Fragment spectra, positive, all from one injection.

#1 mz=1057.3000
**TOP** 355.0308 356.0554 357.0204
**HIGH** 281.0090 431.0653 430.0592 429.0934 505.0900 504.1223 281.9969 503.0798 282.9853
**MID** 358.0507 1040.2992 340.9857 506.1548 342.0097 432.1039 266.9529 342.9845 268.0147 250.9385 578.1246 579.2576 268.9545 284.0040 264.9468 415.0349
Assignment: Reads as siloxane background ion. A better scan would help confirm this. Eluted at 4064 s.

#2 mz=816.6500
**TOP** 184.0398 [C11H6NO2+]
**MID** 185.0625 186.0476 798.8760 773.6265 797.6992 757.5878
**LOW** 631.7142 [C45H91+] 675.7017
Assignment: Likely formula C46H90NO8P ([M+H]+, ion C46H91NO8P+). Class: Glycerophospholipids. A better scan would help confirm this. Eluted at 3675 s.

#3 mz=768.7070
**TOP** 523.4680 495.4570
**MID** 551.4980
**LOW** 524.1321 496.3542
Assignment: Ion formula C47H94NO6+; adduct and structure open. Eluted at 4144 s.

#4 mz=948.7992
**TOP** 603.5683 [C40H75O3+]
**HIGH** 931.7925 627.5303
**MID** 649.5283 [C39H71NO6+•] 647.5177
**LOW** 311.2090 913.7850 675.5757 341.2822 625.5654 629.4879 601.5151 651.6349 293.1447 932.4877 339.2693
Assignment: Tentative composition C61H106NO6+. Eluted at 4198 s.

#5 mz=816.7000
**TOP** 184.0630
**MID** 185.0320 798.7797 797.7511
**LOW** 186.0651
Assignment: Tentative composition C47H96N2O6P+. What was isolated is the M+1 isotope of that ion. Eluted at 3805 s.

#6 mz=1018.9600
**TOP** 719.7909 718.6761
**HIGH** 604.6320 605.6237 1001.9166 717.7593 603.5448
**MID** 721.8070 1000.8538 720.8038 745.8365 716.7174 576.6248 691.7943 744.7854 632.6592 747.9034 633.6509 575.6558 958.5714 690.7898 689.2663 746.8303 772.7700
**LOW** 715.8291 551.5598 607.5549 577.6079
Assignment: Tentative composition C65H126NO6+. What was isolated is the M+2 isotope of that ion. Eluted at 4453 s.

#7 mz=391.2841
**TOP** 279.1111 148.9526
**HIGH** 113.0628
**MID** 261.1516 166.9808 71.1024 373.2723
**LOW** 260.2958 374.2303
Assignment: Tentative composition C24H39O4+. Some main peaks are unassigned, so the spectrum may be mixed. Eluted at 5180 s.

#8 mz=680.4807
**TOP** 662.4731 [C42H65NO3P+ (H2O lost)]
**MID** 663.5296 624.4353 606.2341 622.5228
**LOW** 645.5913 623.4630 617.5367 621.4282 644.5516 604.6260 568.4185 650.6299 620.2375 608.4661 592.3715 607.1606 550.5077 551.5836 562.5500 603.7715 549.5998 648.6365
Assignment: Tentative composition C42H67NO4P+. Another ion of the same compound would help confirm this. Eluted at 4721 s.

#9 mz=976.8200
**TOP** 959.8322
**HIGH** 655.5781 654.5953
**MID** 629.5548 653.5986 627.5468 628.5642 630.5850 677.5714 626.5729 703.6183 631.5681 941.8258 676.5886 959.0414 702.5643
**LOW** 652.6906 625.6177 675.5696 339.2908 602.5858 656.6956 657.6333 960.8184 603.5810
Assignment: Tentative composition C63H108NO6+. What was isolated is the M+2 isotope of that ion. Eluted at 4190 s.

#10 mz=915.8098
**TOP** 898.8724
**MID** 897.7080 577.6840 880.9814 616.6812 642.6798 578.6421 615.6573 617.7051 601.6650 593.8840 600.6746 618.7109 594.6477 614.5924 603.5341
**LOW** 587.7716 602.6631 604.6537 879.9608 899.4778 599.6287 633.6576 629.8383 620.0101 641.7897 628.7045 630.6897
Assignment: Tentative composition C57H107N2O6+. Another ion of the same compound would help confirm this. Some main peaks are unassigned, so the spectrum may be mixed. Eluted at 4208 s.

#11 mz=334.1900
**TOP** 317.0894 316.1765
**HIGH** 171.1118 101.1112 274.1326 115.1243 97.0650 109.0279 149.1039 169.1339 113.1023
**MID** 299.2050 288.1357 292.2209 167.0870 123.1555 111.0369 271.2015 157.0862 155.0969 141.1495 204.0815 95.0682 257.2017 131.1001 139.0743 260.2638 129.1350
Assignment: By mass alone: 169.1339 C9H17N2O+, 157.0862 C8H13O3+, 97.0650 C6H9O+. Eluted at 4838 s.

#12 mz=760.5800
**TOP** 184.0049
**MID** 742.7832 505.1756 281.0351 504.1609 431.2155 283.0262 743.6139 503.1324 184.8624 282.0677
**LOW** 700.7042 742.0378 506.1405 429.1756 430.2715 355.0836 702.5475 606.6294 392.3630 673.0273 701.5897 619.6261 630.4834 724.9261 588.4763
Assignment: Tentative composition C42H83NO8P+. A better scan would help confirm this. Some main peaks are unassigned, so the spectrum may be mixed. Eluted at 5128 s.

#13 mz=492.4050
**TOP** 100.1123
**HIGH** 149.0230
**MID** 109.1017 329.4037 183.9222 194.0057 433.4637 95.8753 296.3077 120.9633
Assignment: By mass alone: 109.1017 C8H13+, 100.1123 C6H14N+. Eluted at 4606 s.

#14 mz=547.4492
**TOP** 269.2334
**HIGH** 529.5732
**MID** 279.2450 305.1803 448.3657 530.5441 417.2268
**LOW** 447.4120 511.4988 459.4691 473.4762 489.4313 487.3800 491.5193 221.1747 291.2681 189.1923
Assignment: Tentative composition C36H60NaO2+. Another ion of the same compound would help confirm this. Some main peaks are unassigned, so the spectrum may be mixed. Eluted at 3929 s.

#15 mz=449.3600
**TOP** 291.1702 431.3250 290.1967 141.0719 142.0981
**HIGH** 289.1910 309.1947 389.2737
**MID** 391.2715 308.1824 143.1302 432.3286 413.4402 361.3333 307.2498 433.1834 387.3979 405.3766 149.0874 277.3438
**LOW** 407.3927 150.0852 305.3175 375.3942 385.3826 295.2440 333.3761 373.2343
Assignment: Unknown. Eluted at 5135 s.

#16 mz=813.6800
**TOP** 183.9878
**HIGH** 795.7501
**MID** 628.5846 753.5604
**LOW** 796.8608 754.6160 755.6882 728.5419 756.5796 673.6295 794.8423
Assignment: Tentative composition C47H94N2O6P+. Eluted at 4951 s.

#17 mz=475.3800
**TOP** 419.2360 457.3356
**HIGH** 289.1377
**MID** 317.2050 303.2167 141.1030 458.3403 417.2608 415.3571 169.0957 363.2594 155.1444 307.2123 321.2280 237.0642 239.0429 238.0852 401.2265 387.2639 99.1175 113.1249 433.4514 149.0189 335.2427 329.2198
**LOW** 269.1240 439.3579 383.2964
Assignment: By mass alone: 141.1030 C7H13N2O+, 99.1175 C7H15+. Eluted at 4741 s.

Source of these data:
Sample origin: Mus musculus
Mass spectrometer: LTQ Orbitrap Velos
Sample: material: lung; time: 7 days; method: lipidomics LC-MS/MS positive mode, LTQ Orbitrap Velos
Dataset: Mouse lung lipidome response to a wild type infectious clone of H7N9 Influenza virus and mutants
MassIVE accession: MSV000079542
